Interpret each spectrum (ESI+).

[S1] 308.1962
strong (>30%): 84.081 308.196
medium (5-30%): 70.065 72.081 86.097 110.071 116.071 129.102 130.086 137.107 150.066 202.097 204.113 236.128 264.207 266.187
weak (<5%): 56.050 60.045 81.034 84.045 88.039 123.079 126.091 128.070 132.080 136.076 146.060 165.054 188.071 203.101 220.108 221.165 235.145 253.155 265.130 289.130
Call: Ion C16H26N3O3+, likely [M+H]+ of C16H25N3O3; structure open. RT = 46 s.
Peak formulas, by exact mass: m/z 56.050 C3H6N+; m/z 60.045 C2H6NO+; m/z 70.065 C4H8N+; m/z 72.081 C4H10N+; m/z 81.034 C5H5O+; m/z 84.045 C4H6NO+; m/z 84.081 C5H10N+; m/z 86.097 C5H12N+; m/z 88.039 C3H6NO2+; m/z 110.071 C5H8N3+ (loss of C11H18O3); m/z 116.071 C5H10NO2+ (loss of C11H16N2O); m/z 123.079 C8H11O+ (loss of C8H15N3O2); m/z 126.091 C7H12NO+ (loss of C9H14N2O2); m/z 128.070 C6H10NO2+ (loss of C10H16N2O); m/z 129.102 C6H13N2O+ (loss of C10H13NO2); m/z 132.080 C9H10N+ (loss of C7H16N2O3); m/z 136.076 C8H10NO+ (loss of C8H16N2O2); m/z 137.107 C8H13N2+ (loss of C8H13NO3); m/z 146.060 C9H8NO+ (loss of C7H18N2O2); m/z 150.066 C7H8N3O+ (loss of C9H18O2); m/z 165.054 C9H9O3+ (loss of C7H17N3); m/z 202.097 C13H14O2+•; m/z 204.113 C11H14N3O+ (loss of C5H12O2); m/z 220.108 C11H14N3O2+ (loss of C5H12O); m/z 221.165 C13H21N2O+ (loss of C3H5NO2); m/z 235.145 C13H19N2O2+ (loss of C3H7NO); m/z 236.128 C13H18NO3+ (loss of C3H8N2); m/z 253.155 C13H21N2O3+ (loss of C3H5N); m/z 264.207 C15H26N3O+ (loss of CO2); m/z 266.187 C14H24N3O2+ (loss of C2H2O); m/z 308.196 C16H26N3O3+ precursor

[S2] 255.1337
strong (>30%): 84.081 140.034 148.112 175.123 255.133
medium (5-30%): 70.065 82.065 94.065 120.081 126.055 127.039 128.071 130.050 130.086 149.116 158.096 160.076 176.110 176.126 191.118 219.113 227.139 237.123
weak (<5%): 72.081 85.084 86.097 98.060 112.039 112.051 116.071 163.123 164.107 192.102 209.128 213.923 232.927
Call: [M+H]+ of C12H18N2O4; a weak lead is pyrraline, NC(CCCCn1c(C=O)ccc1CO)C(=O)O or something close to it. Likely class: Carboxylic acids and derivatives. RT = 41 s.
Peak formulas, by exact mass: m/z 70.065 C4H8N+ (loss of C8H11NO4); m/z 82.065 C5H8N+ (loss of C7H11NO4); m/z 84.081 C5H10N+ (loss of C7H9NO4); m/z 86.097 C5H12N+ (loss of C7H7NO4); m/z 94.065 C6H8N+ (loss of C6H11NO4); m/z 98.060 C5H8NO+ (loss of C7H11NO3); m/z 120.081 C8H10N+ (loss of C4H9NO4); m/z 126.055 C6H8NO2+ (loss of C6H11NO2); m/z 127.039 C6H7O3+ (loss of C6H12N2O); m/z 128.071 C6H10NO2+ (loss of C6H9NO2); m/z 130.050 C5H8NO3+ (loss of C7H11NO); m/z 140.034 C6H6NO3+ (loss of C6H13NO); m/z 148.112 C10H14N+ (loss of C2H5NO4); m/z 158.096 C11H12N+ (loss of CH7NO4); m/z 160.076 C10H10NO+ (loss of C2H9NO3); m/z 163.123 C10H15N2+ (loss of C2H4O4); m/z 164.107 C10H14NO+ (loss of C2H5NO3); m/z 175.123 C11H15N2+ (loss of CH4O4); m/z 191.118 C11H15N2O+ (loss of CH2O2 + H2O); m/z 192.102 C11H14NO2+ (loss of CH5NO2); m/z 209.128 C11H17N2O2+ (loss of CH2O2); m/z 219.113 C12H15N2O2+ (loss of 2 H2O); m/z 227.139 C11H19N2O3+ (loss of CO); m/z 237.123 C12H17N2O3+ (loss of H2O); m/z 255.133 C12H19N2O4+ precursor
Ranked candidates for C12H18N2O4 [M+H]+: pyrraline, NC(CCCCn1c(C=O)ccc1CO)C(=O)O: 19%; something else: 81%

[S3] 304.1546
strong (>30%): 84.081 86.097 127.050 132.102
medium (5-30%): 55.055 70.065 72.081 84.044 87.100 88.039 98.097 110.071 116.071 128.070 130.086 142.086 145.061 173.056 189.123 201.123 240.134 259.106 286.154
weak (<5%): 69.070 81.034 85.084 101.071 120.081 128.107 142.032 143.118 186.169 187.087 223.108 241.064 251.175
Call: Fragments with one fitting formula: 116.071 C5H10NO2+, 98.097 C6H12N+, 88.039 C3H6NO2+, 86.097 C5H12N+, 84.081 C5H10N+, 84.044 C4H6NO+, 72.081 C4H10N+, 70.065 C4H8N+, 55.055 C4H7+. Often a marker: 86.097 (leucine or isoleucine immonium), 84.081 (lysine or pipecolate immonium), 70.065 (proline immonium); isomers are possible. No formula scored well. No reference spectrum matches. RT = 42 s

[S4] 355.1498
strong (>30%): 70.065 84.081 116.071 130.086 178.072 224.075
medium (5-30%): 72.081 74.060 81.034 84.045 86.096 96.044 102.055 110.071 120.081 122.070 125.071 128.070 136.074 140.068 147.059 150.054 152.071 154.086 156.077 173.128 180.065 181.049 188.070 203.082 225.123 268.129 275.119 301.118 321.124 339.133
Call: Tentative composition C16H23N2O7+. This scan alone may not settle the call. RT = 44 s.
Peak formulas, by exact mass: m/z 70.065 C4H8N+; m/z 72.081 C4H10N+; m/z 74.060 C3H8NO+; m/z 81.034 C5H5O+; m/z 84.045 C4H6NO+; m/z 84.081 C5H10N+; m/z 86.096 C5H12N+; m/z 96.044 C5H6NO+; m/z 102.055 C4H8NO2+; m/z 116.071 C5H10NO2+; m/z 120.081 C8H10N+; m/z 125.071 C6H9N2O+; m/z 128.070 C6H10NO2+; m/z 136.074 C8H10NO+; m/z 150.054 C8H8NO2+; m/z 152.071 C8H10NO2+; m/z 154.086 C8H12NO2+; m/z 173.128 C8H17N2O2+ (loss of C8H6O5); m/z 180.065 C9H10NO3+ (loss of C7H13NO4); m/z 181.049 C9H9O4+ (loss of C7H14N2O3); m/z 188.070 C11H10NO2+ (loss of C5H13NO5); m/z 203.082 C11H11N2O2+ (loss of C5H12O5); m/z 224.075 C7H14NO7+ (loss of C9H9N); m/z 225.123 C11H17N2O3+ (loss of C5H6O4); m/z 301.118 C16H17N2O4+ (loss of 3 H2O)

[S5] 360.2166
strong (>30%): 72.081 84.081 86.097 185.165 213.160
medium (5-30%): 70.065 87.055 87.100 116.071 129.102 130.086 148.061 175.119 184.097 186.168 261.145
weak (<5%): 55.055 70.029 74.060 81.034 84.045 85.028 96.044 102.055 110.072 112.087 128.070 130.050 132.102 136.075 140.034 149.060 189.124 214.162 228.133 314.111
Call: Fragments with one fitting formula: 116.071 C5H10NO2+, 87.055 C3H7N2O+, 86.097 C5H12N+, 84.081 C5H10N+, 72.081 C4H10N+, 70.065 C4H8N+. Often a marker: 86.097 (leucine or isoleucine immonium), 84.081 (lysine or pipecolate immonium), 70.065 (proline immonium); isomers are possible. No formula scored well. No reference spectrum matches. RT = 44 s

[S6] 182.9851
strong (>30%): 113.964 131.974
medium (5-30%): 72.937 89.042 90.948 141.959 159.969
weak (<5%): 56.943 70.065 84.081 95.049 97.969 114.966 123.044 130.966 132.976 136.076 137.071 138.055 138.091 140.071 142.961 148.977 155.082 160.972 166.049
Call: Reads as inorganic or metal-containing ion. RT = 42 s

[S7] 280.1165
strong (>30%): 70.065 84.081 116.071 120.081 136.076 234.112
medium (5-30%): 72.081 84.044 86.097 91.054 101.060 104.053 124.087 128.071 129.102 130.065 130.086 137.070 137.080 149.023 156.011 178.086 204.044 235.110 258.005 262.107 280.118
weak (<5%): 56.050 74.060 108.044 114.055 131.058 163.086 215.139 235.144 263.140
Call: The ion is C14H18NO5+. This scan alone may not settle the call. RT = 44 s.
Peak formulas, by exact mass: m/z 56.050 C3H6N+; m/z 70.065 C4H8N+; m/z 72.081 C4H10N+; m/z 74.060 C3H8NO+; m/z 84.044 C4H6NO+ (loss of C10H12O4); m/z 84.081 C5H10N+ (loss of C9H8O5); m/z 86.097 C5H12N+ (loss of C9H6O5); m/z 91.054 C7H7+ (loss of C7H11NO5); m/z 101.060 C5H9O2+ (loss of C9H9NO3); m/z 108.044 C6H6NO+ (loss of C8H12O4); m/z 114.055 C5H8NO2+ (loss of C9H10O3); m/z 116.071 C5H10NO2+ (loss of C9H8O3); m/z 120.081 C8H10N+ (loss of C6H8O5); m/z 128.071 C6H10NO2+ (loss of C8H8O3); m/z 130.065 C9H8N+ (loss of C5H10O5); m/z 136.076 C8H10NO+ (loss of C6H8O4); m/z 149.023 C8H5O3+ (loss of C6H13NO2); m/z 178.086 C10H12NO2+ (loss of C4H6O3); m/z 234.112 C13H16NO3+ (loss of CH2O2); m/z 262.107 C14H16NO4+ (loss of H2O); m/z 280.118 C14H18NO5+ precursor

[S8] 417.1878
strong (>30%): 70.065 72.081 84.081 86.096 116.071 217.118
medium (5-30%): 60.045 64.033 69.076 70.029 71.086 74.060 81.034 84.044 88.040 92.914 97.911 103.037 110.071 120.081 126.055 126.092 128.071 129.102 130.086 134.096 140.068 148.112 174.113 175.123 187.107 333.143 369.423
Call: Fragments with one fitting formula: 174.113 C8H16NO3+, 148.112 C10H14N+, 134.096 C9H12N+, 126.092 C7H12NO+, 120.081 C8H10N+, 116.071 C5H10NO2+, 88.040 C3H6NO2+, 86.096 C5H12N+, 84.081 C5H10N+, 84.044 C4H6NO+, 74.060 C3H8NO+, 72.081 C4H10N+, 71.086 C5H11+, 70.065 C4H8N+, 70.029 C3H4NO+, 60.045 C2H6NO+. Often a marker: 86.096 (leucine or isoleucine immonium), 84.081 (lysine or pipecolate immonium), 84.044 (glutamate or glutamine fragment); isomers are possible. Tentative formulas, best first: C18H29N2O9+ (score 0.10, explains 100%). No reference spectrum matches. RT = 45 s

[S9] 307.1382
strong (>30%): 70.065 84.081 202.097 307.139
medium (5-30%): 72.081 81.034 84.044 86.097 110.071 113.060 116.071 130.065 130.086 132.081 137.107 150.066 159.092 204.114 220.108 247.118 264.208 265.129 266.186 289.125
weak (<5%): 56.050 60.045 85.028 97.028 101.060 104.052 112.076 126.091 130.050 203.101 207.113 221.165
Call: Neutral losses: C2H2O to 265.129, C2H4O2 to 247.118. Fragments with one fitting formula: 159.092 C10H11N2+, 137.107 C8H13N2+, 132.081 C9H10N+, 130.065 C9H8N+, 130.050 C5H8NO3+, 116.071 C5H10NO2+, 86.097 C5H12N+, 85.028 C4H5O2+, 84.081 C5H10N+, 84.044 C4H6NO+, 72.081 C4H10N+, 70.065 C4H8N+, 60.045 C2H6NO+. Often a marker: 159.092 (tryptophan immonium), 86.097 (leucine or isoleucine immonium), 84.081 (lysine or pipecolate immonium); isomers are possible. Tentative formulas, best first: C14H19N4O4+ (score 0.43, explains 86%). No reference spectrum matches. RT = 47 s

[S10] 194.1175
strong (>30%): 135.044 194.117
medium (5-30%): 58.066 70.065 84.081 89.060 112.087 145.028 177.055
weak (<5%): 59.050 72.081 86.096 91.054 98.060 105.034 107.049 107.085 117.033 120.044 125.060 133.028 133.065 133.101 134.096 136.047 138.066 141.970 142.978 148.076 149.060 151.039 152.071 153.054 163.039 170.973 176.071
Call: Ion C11H16NO2+, likely [M+H]+ of C11H15NO2; structure open. RT = 49 s.
Peak formulas, by exact mass: m/z 58.066 C3H8N+ (loss of C8H8O2); m/z 70.065 C4H8N+ (loss of C7H8O2); m/z 72.081 C4H10N+ (loss of C7H6O2); m/z 84.081 C5H10N+ (loss of C6H6O2); m/z 86.096 C5H12N+ (loss of C6H4O2); m/z 105.034 C7H5O+ (loss of C4H11NO); m/z 107.049 C7H7O+ (loss of C4H9NO); m/z 125.060 C7H9O2+ (loss of C4H7N); m/z 135.044 C8H7O2+ (loss of C3H9N); m/z 149.060 C9H9O2+ (loss of C2H7N); m/z 194.117 C11H16NO2+ precursor

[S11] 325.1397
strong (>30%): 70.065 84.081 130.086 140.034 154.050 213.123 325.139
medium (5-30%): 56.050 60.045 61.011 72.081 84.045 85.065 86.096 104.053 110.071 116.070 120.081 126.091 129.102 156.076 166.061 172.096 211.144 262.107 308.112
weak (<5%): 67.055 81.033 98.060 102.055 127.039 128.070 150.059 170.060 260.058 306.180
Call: Tentative formulas, best first: C15H21N2O6+ (score 0.60, explains 84%). Top candidate: [M+H]+ of C15H20N2O6. Under C15H21N2O6+: main product ions: 308.112 C15H18NO6+, 262.107 C14H16NO4+, 213.123 C10H17N2O3+, 211.144 C11H19N2O2+, 172.096 C8H14NO3+, 170.060 C11H8NO+, 154.050 C7H8NO3+, 140.034 C6H6NO3+, 129.102 C6H13N2O+, 126.091 C7H12NO+, 120.081 C8H10N+, 116.070 C5H10NO2+, 102.055 C4H8NO2+, 98.060 C5H8NO+, 86.096 C5H12N+, 85.065 C5H9O+, 84.081 C5H10N+, 84.045 C4H6NO+, 72.081 C4H10N+, 70.065 C4H8N+, 60.045 C2H6NO+, 56.050 C3H6N+. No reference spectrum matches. RT = 49 s

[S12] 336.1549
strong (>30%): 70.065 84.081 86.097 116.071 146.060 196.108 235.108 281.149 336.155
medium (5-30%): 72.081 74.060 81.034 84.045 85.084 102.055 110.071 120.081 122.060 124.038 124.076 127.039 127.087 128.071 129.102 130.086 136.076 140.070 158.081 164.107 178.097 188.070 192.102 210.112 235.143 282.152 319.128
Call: Tentative composition C16H22N3O5+. RT = 41 s.
Peak formulas, by exact mass: m/z 70.065 C4H8N+; m/z 72.081 C4H10N+; m/z 74.060 C3H8NO+; m/z 81.034 C5H5O+; m/z 84.045 C4H6NO+; m/z 84.081 C5H10N+; m/z 86.097 C5H12N+; m/z 102.055 C4H8NO2+; m/z 110.071 C5H8N3+; m/z 116.071 C5H10NO2+; m/z 120.081 C8H10N+; m/z 122.060 C7H8NO+; m/z 124.038 C6H6NO2+; m/z 124.076 C7H10NO+; m/z 127.039 C6H7O3+; m/z 127.087 C6H11N2O+; m/z 128.071 C6H10NO2+; m/z 129.102 C6H13N2O+; m/z 136.076 C8H10NO+; m/z 140.070 C7H10NO2+ (loss of C9H12N2O3); m/z 146.060 C9H8NO+ (loss of C7H14N2O4); m/z 158.081 C7H12NO3+ (loss of C9H10N2O2); m/z 164.107 C10H14NO+ (loss of C6H8N2O4); m/z 178.097 C9H12N3O+ (loss of C7H10O4); m/z 188.070 C11H10NO2+ (loss of C5H12N2O3); m/z 192.102 C11H14NO2+ (loss of C5H8N2O3); m/z 196.108 C9H14N3O2+ (loss of C7H8O3); m/z 210.112 C11H16NO3+ (loss of C5H6N2O2); m/z 235.108 C12H15N2O3+ (loss of C4H7NO2); m/z 235.143 C13H19N2O2+ (loss of C3H3NO3); m/z 281.149 C14H21N2O4+ (loss of C2HNO); m/z 319.128 C16H19N2O5+ (loss of NH3); m/z 336.155 C16H22N3O5+ precursor

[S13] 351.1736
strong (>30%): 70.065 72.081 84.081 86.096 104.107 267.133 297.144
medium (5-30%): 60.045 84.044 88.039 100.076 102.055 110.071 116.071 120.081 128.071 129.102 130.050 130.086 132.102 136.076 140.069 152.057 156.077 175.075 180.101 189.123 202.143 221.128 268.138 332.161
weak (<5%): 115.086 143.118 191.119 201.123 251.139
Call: Tentative composition C14H27N2O8+. This scan alone may not settle the call. RT = 41 s.
Peak formulas, by exact mass: m/z 60.045 C2H6NO+; m/z 70.065 C4H8N+; m/z 72.081 C4H10N+; m/z 84.044 C4H6NO+; m/z 84.081 C5H10N+; m/z 86.096 C5H12N+; m/z 88.039 C3H6NO2+; m/z 100.076 C5H10NO+; m/z 102.055 C4H8NO2+; m/z 104.107 C5H14NO+; m/z 115.086 C5H11N2O+; m/z 116.071 C5H10NO2+; m/z 120.081 C8H10N+; m/z 128.071 C6H10NO2+; m/z 129.102 C6H13N2O+; m/z 130.050 C5H8NO3+; m/z 132.102 C6H14NO2+; m/z 136.076 C8H10NO+; m/z 143.118 C7H15N2O+; m/z 175.075 C11H11O2+ (loss of C3H16N2O6); m/z 180.101 C10H14NO2+ (loss of C4H13NO6); m/z 189.123 C8H17N2O3+ (loss of C6H10O5); m/z 191.119 C11H15N2O+ (loss of C3H12O7); m/z 201.123 C9H17N2O3+ (loss of C5H10O5); m/z 202.143 C10H20NO3+ (loss of C4H7NO5); m/z 221.128 C12H17N2O2+ (loss of C2H10O6); m/z 251.139 C13H19N2O3+ (loss of CH8O5); m/z 267.133 C13H19N2O4+ (loss of CH8O4); m/z 297.144 C14H21N2O5+ (loss of 3 H2O)

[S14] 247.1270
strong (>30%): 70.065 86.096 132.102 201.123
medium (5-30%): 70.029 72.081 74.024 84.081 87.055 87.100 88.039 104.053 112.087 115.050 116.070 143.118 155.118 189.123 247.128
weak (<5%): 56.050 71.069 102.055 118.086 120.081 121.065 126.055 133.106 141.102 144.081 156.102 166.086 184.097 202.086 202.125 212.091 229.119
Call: Ion C10H19N2O5+, likely [M+H]+ of C10H18N2O5; structure open. RT = 43 s.
Peak formulas, by exact mass: m/z 70.029 C3H4NO+ (loss of C7H15NO4); m/z 70.065 C4H8N+ (loss of C6H11NO5); m/z 72.081 C4H10N+ (loss of C6H9NO5); m/z 74.024 C2H4NO2+ (loss of C8H15NO3); m/z 84.081 C5H10N+ (loss of C5H9NO5); m/z 86.096 C5H12N+ (loss of C5H7NO5); m/z 87.055 C3H7N2O+ (loss of C7H12O4); m/z 88.039 C3H6NO2+ (loss of C7H13NO3); m/z 115.050 C4H7N2O2+ (loss of C6H12O3); m/z 116.070 C5H10NO2+ (loss of C5H9NO3); m/z 132.102 C6H14NO2+ (loss of C4H5NO3); m/z 143.118 C7H15N2O+ (loss of C3H4O4); m/z 155.118 C8H15N2O+ (loss of C2H4O4); m/z 189.123 C8H17N2O3+ (loss of C2H2O2); m/z 201.123 C9H17N2O3+ (loss of CH2O2); m/z 247.128 C10H19N2O5+ precursor
Ranked candidates for C10H18N2O5 [M+H]+: Asp-Ile, CCC(C)C(NC(=O)C(N)CC(=O)O)C(=O)O: 30%; aspartylleucine, CC(C)CC(NC(=O)C(N)CC(=O)O)C(=O)O: 18%; something else: 52%

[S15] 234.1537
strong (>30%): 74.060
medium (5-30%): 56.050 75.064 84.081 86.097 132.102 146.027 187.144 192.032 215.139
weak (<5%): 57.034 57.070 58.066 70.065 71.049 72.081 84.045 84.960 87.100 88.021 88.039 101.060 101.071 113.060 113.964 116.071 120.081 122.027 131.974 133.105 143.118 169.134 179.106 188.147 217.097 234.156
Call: Ion C10H21N2O4+, likely [M+H]+ of C10H20N2O4; structure open. What was isolated is the M+1 isotope of that ion. RT = 40 s

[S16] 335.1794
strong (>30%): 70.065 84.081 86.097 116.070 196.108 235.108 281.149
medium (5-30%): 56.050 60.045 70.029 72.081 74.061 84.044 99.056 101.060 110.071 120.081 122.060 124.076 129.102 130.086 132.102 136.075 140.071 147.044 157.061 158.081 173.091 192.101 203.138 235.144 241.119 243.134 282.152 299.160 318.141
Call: Tentative composition C14H27N2O7+. This scan alone may not settle the call. RT = 45 s.
Peak formulas, by exact mass: m/z 56.050 C3H6N+; m/z 60.045 C2H6NO+; m/z 70.029 C3H4NO+; m/z 70.065 C4H8N+; m/z 72.081 C4H10N+; m/z 74.061 C3H8NO+; m/z 84.044 C4H6NO+; m/z 84.081 C5H10N+; m/z 86.097 C5H12N+; m/z 99.056 C4H7N2O+; m/z 101.060 C5H9O2+; m/z 116.070 C5H10NO2+; m/z 120.081 C8H10N+; m/z 122.060 C7H8NO+; m/z 124.076 C7H10NO+; m/z 129.102 C6H13N2O+; m/z 132.102 C6H14NO2+; m/z 136.075 C8H10NO+ (loss of C6H17NO6); m/z 140.071 C7H10NO2+ (loss of C7H17NO5); m/z 147.044 C9H7O2+ (loss of C5H20N2O5); m/z 157.061 C6H9N2O3+ (loss of C8H18O4); m/z 158.081 C7H12NO3+ (loss of C7H15NO4); m/z 192.101 C11H14NO2+ (loss of C3H13NO5); m/z 203.138 C9H19N2O3+ (loss of C5H8O4); m/z 235.108 C12H15N2O3+ (loss of C2H12O4); m/z 235.144 C13H19N2O2+ (loss of CH8O5); m/z 241.119 C11H17N2O4+ (loss of C3H10O3); m/z 243.134 C11H19N2O4+ (loss of C3H8O3); m/z 281.149 C14H21N2O4+ (loss of 3 H2O); m/z 299.160 C14H23N2O5+ (loss of 2 H2O)

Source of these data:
Species: Mus musculus
Instrument: Q Exactive
Preparation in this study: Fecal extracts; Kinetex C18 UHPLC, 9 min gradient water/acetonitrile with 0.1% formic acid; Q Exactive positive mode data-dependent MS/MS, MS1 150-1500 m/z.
Material: feces
Method: C18 UHPLC, Q Exactive, positive mode
Strain: C57BL/6N
Title: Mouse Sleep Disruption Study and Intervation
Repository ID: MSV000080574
